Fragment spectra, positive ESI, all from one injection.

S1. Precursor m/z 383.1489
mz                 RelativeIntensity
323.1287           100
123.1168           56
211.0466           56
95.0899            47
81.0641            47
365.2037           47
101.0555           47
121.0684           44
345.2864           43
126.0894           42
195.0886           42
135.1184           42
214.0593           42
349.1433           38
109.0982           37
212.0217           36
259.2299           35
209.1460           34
Small ions: 123.1168 C9H15+. It comes off at 19.2 min.

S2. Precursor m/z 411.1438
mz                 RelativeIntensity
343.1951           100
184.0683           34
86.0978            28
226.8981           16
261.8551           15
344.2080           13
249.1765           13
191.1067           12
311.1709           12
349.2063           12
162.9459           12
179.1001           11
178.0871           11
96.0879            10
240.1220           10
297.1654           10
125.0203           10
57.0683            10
Not annotated. It comes off at 19.2 min.

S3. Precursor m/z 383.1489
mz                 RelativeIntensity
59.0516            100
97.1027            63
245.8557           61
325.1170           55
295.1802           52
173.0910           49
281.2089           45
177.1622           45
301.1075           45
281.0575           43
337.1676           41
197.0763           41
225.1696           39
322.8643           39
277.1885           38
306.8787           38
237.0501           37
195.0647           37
Ion formula probably C22H23O6+. Some main peaks are unassigned, so the spectrum may be mixed. It comes off at 17.9 min.

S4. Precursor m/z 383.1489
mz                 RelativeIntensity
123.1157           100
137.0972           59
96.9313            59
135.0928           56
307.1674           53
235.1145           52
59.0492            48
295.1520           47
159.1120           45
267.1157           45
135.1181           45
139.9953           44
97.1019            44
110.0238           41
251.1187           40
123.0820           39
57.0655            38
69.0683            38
Small ions: 123.1157 C9H15+, 110.0238 C5H4NO2+, 59.0492 C3H7O+. It comes off at 18.0 min.

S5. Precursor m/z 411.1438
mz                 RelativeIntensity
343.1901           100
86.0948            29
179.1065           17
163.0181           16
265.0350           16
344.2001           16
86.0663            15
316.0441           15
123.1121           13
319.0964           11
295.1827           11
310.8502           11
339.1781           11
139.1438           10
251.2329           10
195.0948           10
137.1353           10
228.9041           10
No annotation. It comes off at 17.7 min.

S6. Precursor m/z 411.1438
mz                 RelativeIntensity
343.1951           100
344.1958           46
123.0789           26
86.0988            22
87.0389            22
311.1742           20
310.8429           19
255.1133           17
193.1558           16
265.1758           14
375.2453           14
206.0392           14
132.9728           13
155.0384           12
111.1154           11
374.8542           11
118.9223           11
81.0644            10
Neutral losses: C12H20O10 to 87.0389. It comes off at 18.0 min.

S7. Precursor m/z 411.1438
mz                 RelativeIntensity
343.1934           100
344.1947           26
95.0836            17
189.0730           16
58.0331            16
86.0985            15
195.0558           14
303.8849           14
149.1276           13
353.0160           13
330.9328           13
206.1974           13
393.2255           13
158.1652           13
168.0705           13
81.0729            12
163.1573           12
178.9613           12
Small ions: 158.1652 C8H20N3+, 149.1276 C6H17N2O2+. It comes off at 18.8 min.

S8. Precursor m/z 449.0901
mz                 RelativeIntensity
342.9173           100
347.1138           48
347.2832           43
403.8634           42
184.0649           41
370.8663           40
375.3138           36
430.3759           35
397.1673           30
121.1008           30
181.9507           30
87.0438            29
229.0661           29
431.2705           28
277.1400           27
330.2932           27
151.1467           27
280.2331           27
Small ions: 121.1008 C9H13+, 87.0438 C4H7O2+. It comes off at 18.0 min.

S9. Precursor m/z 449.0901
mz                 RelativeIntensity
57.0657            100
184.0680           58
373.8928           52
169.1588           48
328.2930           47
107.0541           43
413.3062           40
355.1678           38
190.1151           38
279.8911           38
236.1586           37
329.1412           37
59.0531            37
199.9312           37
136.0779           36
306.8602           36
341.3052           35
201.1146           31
Small ions: 169.1588 C11H21O+. It comes off at 18.3 min.

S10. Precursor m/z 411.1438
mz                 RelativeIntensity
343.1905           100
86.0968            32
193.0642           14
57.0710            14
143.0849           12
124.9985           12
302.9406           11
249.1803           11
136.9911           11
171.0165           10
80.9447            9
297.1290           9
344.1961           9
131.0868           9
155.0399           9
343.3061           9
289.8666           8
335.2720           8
Small ions: 143.0849 C11H11+, 86.0968 C5H12N+. Possible markers: 86.0968 (leucine or isoleucine immonium). It comes off at 18.2 min.

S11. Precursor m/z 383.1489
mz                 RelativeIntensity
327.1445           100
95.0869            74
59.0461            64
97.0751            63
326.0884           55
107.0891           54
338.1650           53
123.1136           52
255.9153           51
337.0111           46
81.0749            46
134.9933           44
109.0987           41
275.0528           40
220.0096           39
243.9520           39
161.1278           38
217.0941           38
Small ions: 97.0751 C5H9N2+. It comes off at 18.4 min.

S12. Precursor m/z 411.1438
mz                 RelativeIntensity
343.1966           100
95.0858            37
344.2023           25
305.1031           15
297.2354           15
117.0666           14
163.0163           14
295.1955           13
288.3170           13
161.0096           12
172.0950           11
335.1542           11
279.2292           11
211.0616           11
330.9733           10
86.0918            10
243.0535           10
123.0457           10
Small ions: 95.0858 C7H11+. It comes off at 19.0 min.

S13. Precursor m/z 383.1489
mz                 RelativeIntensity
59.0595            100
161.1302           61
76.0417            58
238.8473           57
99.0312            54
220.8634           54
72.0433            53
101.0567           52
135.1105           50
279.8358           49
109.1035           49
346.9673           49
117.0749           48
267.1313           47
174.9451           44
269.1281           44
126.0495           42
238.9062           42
Small ions: 72.0433 C3H6NO+, 59.0595 C2H7N2+. It comes off at 17.9 min.

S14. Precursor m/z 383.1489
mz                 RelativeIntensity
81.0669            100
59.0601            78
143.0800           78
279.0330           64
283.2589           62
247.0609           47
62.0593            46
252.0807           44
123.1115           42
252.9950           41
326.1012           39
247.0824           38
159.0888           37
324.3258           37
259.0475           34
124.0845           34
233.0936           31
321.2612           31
Small ions: 62.0593 C2H8NO+, 59.0601 C2H7N2+. It comes off at 18.1 min.

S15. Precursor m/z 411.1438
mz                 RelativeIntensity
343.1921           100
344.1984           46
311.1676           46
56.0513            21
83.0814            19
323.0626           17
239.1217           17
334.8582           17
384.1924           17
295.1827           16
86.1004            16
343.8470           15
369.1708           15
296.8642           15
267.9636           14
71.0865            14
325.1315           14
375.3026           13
No annotation. It comes off at 18.7 min.

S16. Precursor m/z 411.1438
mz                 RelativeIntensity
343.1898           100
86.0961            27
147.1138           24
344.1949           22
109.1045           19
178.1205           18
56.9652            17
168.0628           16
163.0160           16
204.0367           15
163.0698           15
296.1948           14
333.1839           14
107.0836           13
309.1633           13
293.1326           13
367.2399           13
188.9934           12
Small ions: 86.0961 C5H12N+. Possible markers: 86.0961 (leucine or isoleucine immonium). It comes off at 19.1 min.

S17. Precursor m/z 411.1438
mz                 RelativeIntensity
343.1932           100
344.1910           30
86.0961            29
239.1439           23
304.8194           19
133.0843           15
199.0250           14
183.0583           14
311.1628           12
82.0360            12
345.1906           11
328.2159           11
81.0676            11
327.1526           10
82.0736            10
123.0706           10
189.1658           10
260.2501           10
Small ions: 86.0961 C5H12N+. Possible markers: 86.0961 (leucine or isoleucine immonium). It comes off at 17.9 min.

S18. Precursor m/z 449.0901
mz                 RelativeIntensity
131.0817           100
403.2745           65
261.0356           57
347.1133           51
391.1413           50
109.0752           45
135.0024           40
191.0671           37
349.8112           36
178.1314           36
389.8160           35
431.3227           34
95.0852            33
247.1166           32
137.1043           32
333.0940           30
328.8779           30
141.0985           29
Small ions: 109.0752 C6H9N2+, 95.0852 C7H11+. It comes off at 18.0 min.

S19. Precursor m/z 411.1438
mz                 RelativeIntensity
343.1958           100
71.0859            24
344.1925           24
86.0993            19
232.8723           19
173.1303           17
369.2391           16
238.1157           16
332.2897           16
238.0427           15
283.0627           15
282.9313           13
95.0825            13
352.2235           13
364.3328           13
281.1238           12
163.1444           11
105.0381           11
Small ions: 71.0859 C5H11+. It comes off at 18.3 min.

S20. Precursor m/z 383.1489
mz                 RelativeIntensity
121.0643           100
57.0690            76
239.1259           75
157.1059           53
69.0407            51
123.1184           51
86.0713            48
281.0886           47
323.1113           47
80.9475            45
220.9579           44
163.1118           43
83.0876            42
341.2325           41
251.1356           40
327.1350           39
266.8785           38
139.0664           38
Ion formula probably C22H23O6+. Some main peaks are unassigned, so the spectrum may be mixed. It comes off at 19.1 min.

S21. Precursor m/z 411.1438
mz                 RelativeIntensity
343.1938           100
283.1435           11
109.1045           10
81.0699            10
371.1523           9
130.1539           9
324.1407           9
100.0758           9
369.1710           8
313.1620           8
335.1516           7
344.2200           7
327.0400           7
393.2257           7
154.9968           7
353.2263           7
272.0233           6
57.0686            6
Small ions: 100.0758 C5H10NO+, 81.0699 C6H9+. It comes off at 18.0 min.

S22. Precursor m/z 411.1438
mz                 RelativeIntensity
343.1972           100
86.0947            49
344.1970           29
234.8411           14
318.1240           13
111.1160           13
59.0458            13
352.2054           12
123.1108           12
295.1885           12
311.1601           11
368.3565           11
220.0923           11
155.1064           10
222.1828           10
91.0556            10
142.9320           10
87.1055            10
Small ions: 155.1064 C9H15O2+, 111.1160 C8H15+. It comes off at 18.5 min.

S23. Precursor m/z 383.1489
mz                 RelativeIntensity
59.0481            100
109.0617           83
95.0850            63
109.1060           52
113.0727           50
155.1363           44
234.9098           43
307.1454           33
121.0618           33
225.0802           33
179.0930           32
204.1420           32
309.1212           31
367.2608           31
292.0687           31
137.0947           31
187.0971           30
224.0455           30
Small ions: 95.0850 C7H11+, 59.0481 C3H7O+. It comes off at 18.3 min.

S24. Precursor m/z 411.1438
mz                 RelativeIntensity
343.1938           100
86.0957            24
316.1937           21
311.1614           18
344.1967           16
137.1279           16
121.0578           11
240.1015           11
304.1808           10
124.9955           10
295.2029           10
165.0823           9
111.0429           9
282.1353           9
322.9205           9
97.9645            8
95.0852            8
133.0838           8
Small ions: 95.0852 C7H11+, 86.0957 C5H12N+. Possible markers: 86.0957 (leucine or isoleucine immonium). It comes off at 17.8 min.

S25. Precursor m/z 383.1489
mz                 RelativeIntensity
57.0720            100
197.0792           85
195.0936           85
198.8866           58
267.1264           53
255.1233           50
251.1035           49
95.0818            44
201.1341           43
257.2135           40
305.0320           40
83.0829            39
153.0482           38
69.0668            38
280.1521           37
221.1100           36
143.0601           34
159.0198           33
Small ions: 143.0601 C9H7N2+. It comes off at 17.6 min.

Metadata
Source: Homo sapiens
MS platform: 6520 Quadrupole Time-of-Flight LC/MS
Preparation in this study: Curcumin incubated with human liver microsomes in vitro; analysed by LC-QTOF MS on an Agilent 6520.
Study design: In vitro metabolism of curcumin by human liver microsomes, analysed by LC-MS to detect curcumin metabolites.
Treatment: curcumin
Material: human liver microsomes
Setting: in vitro incubation
Dataset: curcumin metabolite by human liver microsomes in vitro
Repository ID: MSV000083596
